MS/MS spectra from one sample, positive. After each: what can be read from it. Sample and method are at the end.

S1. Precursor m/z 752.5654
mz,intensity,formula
64.9326,8,
97.0588,6,
133.1055,8,
146.9830,23,C4H4O4P+
171.1188,9,
184.0753,100,
185.0797,7,
307.2856,7,
361.2802,29,
362.2773,13,C19H41NO3P+
Result: Ion formula probably C43H79NO7P+. Class: Glycerophospholipids. This scan alone may not settle the call. It comes off at 530 s.

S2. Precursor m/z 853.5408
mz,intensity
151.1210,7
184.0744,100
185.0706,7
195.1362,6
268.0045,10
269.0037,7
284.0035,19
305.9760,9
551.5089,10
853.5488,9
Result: A weak lead: PC 38:7;O3, C46H78NO11P, [M+H]+. The selected precursor is its M+1 isotope peak. It comes off at 562 s.

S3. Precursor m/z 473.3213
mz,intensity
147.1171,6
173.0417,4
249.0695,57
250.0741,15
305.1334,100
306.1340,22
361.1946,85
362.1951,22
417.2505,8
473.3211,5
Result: Ion C29H46O3P+, likely [M+H]+ of C29H45O3P; structure open. It comes off at 568 s.

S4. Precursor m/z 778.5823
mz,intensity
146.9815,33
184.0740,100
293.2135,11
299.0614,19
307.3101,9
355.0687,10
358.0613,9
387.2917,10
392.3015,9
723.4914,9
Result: Ion formula probably C45H81NO7P+. It comes off at 610 s.

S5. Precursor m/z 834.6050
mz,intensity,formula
146.9804,10,
184.0736,100,
185.0725,11,
208.0005,7,
281.9907,9,
284.0008,24,
322.0167,10,
551.5184,7,C39H67O+
649.5164,12,
650.5357,11,
Result: Probably PC 40:6, C48H84NO8P, as [M+H]+. It comes off at 620 s.

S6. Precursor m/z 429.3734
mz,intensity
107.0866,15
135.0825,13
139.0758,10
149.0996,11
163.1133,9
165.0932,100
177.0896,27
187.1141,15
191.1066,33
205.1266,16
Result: Ion formula C29H49O2+; adduct and structure open. Some main peaks are unassigned, so the spectrum may be mixed. It comes off at 631 s.

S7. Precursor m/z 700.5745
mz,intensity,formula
252.2688,16,C17H34N+
264.2700,100,C18H34N+
265.2716,20,
266.2728,4,
282.2776,17,C18H36NO+
283.2897,5,
359.0322,4,
502.5122,5,
520.5073,7,C34H66NO2+ loss of C6H12O6
521.5123,3,
Result: A weak lead: HexCer 34:1;O2, C40H77NO8, [M+H]+. It comes off at 634 s.

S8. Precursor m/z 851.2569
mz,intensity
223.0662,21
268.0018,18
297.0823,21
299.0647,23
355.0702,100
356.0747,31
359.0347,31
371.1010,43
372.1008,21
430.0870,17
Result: Likely siloxane background ion. It comes off at 643 s.

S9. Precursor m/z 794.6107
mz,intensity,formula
159.1168,9,C12H15+
184.0738,100,
185.0767,15,
239.2333,6,
257.2180,7,
277.2172,8,C18H29O2+
293.2057,7,
294.2149,8,
467.3801,7,C25H56O5P+
605.4945,11,C34H70O6P+ loss of C12H15NO
Result: Ion C46H85NO7P+, likely [M+H]+ of C46H84NO7P; structure open. It comes off at 658 s.

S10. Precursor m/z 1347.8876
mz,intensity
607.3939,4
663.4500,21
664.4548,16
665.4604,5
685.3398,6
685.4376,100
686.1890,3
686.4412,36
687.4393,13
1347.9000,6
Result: Ion formula probably C84H126NaO8P2+. Another ion of the same compound would help confirm this. Some main peaks are unassigned, so the spectrum may be mixed. It comes off at 707 s.

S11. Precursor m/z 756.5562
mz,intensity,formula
146.9825,28,C4H4O4P+
184.0738,100,
391.1809,6,
391.2121,8,
551.5166,6,C39H67O+
552.4868,9,
573.4670,8,
573.5078,6,
697.4940,7,
699.5462,9,
Result: Ion C42H79NO8P+, likely [M]+ of C42H79NO8P; structure open. It comes off at 772 s.

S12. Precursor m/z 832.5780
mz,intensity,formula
86.0966,6,C5H12N+
146.9828,20,C4H4O4P+
184.0730,100,
185.0710,7,
207.9973,15,
649.5163,15,
650.5016,9,
651.5244,10,
773.5131,8,C45H74O8P+ loss of C3H9N
832.5779,17,C48H83NO8P+ precursor
Result: Ion C48H83NO8P+, likely [M+H]+ of C48H82NO8P; structure open. It comes off at 793 s.

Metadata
Species: Mus musculus
Instrument: maXis
Study design: Blood samples from antibiotic-treated mice were profiled by mass spectrometry.
Sample: method: maXis qTOF; material: blood
Data set: Antibiotic Mice blood 2.11.19
Accession: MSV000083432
